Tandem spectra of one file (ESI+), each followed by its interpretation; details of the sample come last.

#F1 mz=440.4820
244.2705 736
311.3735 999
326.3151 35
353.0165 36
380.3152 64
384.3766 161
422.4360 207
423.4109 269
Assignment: Ion formula C29H62NO+; adduct and structure open. A better scan would help confirm this. Some main peaks are unassigned, so the spectrum may be mixed. It comes off at 68.7 min.

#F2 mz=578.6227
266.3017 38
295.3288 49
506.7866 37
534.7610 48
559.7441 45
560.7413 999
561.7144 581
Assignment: Ion formula C39H80NO+; adduct and structure open. A better scan would help confirm this. It comes off at 68.8 min.

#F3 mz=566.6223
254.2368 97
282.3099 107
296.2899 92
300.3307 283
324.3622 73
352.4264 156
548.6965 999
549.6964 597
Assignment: Ion formula C38H80NO+; adduct and structure open. A better scan would help confirm this. It comes off at 68.8 min.

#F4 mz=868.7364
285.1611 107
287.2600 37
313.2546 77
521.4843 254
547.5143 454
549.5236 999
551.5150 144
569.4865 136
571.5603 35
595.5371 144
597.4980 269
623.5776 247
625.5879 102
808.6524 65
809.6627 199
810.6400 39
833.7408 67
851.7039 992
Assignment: Tentative composition C55H98NO6+. It comes off at 68.9 min.

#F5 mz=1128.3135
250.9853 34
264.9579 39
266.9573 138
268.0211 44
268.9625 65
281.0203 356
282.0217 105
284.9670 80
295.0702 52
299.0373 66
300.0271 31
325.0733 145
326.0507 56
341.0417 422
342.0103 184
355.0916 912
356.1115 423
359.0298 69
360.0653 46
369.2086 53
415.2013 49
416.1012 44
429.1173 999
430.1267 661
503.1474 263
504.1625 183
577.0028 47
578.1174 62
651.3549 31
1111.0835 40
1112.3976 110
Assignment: Likely siloxane background ion. A better scan would help confirm this. It comes off at 68.9 min.

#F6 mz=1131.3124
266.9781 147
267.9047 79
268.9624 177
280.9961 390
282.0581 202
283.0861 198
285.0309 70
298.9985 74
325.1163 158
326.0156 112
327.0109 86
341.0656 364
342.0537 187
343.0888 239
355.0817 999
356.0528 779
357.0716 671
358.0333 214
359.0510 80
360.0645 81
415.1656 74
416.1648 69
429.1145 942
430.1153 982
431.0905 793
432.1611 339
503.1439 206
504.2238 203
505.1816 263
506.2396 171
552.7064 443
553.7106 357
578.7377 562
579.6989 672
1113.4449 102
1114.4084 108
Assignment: Likely siloxane background ion. A better scan would help confirm this. It comes off at 68.9 min.

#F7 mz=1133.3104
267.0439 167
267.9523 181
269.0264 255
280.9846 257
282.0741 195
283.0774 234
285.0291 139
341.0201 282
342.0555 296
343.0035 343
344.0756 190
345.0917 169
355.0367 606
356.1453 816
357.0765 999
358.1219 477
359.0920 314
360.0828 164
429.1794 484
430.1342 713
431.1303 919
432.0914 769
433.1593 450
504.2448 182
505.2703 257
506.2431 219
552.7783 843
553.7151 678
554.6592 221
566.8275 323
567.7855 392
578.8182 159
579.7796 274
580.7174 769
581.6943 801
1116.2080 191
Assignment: Likely siloxane background ion. A better scan would help confirm this. It comes off at 69.0 min.

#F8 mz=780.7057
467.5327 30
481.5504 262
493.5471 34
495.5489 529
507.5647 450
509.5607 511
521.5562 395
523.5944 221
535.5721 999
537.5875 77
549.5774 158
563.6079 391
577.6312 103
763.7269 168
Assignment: Ion formula C48H94NO6+; adduct and structure open. A better scan would help confirm this. It comes off at 69.1 min.

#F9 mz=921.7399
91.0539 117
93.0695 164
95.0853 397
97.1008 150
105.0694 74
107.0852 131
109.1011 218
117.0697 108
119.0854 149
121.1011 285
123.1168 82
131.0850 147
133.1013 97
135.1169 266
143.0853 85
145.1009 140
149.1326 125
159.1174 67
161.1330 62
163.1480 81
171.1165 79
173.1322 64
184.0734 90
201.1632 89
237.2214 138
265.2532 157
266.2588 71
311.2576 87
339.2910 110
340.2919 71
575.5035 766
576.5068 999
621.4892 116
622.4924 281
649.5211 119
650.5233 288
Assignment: Small ions: 173.1322 C13H17+, 171.1165 C13H15+, 163.1480 C12H19+, 161.1330 C12H17+, 159.1174 C12H15+, 149.1326 C11H17+, 145.1009 C11H13+, 143.0853 C11H11+, 135.1169 C10H15+, 133.1013 C10H13+, 131.0850 C10H11+, 123.1168 C9H15+, 121.1011 C9H13+, 119.0854 C9H11+, 117.0697 C9H9+, 109.1011 C8H13+, 107.0852 C8H11+, 105.0694 C8H9+, 97.1008 C7H13+, 95.0853 C7H11+, 93.0695 C7H9+, 91.0539 C7H7+. It comes off at 69.3 min.

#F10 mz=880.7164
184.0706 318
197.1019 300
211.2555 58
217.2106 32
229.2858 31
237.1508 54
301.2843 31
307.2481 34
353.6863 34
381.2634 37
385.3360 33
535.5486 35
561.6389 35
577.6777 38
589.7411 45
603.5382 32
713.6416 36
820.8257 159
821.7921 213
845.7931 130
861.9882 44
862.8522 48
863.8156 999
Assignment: Tentative composition C52H99NO7P+. A better scan would help confirm this. Some main peaks are unassigned, so the spectrum may be mixed. It comes off at 69.4 min.

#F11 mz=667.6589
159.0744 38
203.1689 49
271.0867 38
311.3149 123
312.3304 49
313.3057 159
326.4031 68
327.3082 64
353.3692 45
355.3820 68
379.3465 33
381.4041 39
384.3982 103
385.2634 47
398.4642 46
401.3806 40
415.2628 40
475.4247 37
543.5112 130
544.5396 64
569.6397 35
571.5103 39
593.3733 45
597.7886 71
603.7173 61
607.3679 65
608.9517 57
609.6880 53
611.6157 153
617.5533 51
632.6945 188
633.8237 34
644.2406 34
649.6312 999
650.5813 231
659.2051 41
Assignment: Tentative composition C43H87O4+. A better scan would help confirm this. Some main peaks are unassigned, so the spectrum may be mixed. It comes off at 69.4 min.

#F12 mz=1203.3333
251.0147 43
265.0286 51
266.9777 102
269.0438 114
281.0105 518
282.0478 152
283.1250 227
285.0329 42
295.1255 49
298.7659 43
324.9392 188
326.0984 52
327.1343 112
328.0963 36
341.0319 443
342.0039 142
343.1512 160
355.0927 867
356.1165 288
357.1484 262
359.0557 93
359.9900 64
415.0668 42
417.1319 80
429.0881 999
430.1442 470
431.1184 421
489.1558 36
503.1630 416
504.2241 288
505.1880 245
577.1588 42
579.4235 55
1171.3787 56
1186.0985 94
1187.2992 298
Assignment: Likely siloxane background ion. A better scan would help confirm this. It comes off at 69.5 min.

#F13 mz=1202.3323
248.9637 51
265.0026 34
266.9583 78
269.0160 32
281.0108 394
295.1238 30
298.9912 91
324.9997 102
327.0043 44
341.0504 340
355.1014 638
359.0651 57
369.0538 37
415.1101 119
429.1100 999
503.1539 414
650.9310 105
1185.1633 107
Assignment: Likely siloxane background ion. A better scan would help confirm this. It comes off at 69.5 min.

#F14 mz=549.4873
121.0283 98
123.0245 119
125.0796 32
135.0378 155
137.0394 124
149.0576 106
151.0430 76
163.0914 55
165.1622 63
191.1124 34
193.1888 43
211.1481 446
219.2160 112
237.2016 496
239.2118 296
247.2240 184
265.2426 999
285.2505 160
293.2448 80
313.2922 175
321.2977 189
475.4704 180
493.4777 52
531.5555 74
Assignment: Ion formula C35H65O4+; adduct and structure open. A better scan would help confirm this. It comes off at 69.5 min.

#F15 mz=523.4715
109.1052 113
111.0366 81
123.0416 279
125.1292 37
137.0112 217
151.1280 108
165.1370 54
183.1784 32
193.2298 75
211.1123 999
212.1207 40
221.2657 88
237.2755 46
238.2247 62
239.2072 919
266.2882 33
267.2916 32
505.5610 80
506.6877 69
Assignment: Ion formula C33H63O4+; adduct and structure open. A better scan would help confirm this. It comes off at 69.6 min.

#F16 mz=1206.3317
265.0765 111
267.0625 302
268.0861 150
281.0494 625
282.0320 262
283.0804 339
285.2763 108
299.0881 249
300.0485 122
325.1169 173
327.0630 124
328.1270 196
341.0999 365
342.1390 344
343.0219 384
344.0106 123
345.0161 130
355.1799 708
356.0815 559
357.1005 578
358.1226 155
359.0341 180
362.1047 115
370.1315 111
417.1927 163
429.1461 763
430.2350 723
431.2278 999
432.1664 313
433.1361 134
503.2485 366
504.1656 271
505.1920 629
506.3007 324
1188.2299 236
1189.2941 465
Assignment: Likely siloxane background ion. A better scan would help confirm this. It comes off at 69.6 min.

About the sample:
Species: Homo sapiens
Instrument: LTQ Orbitrap Velos
Sample: material: Calu-3 2B4 cells; method: lipidomics, positive mode; time: 0 hours; treatment: MERS-CoV delta16 mutant infection
Data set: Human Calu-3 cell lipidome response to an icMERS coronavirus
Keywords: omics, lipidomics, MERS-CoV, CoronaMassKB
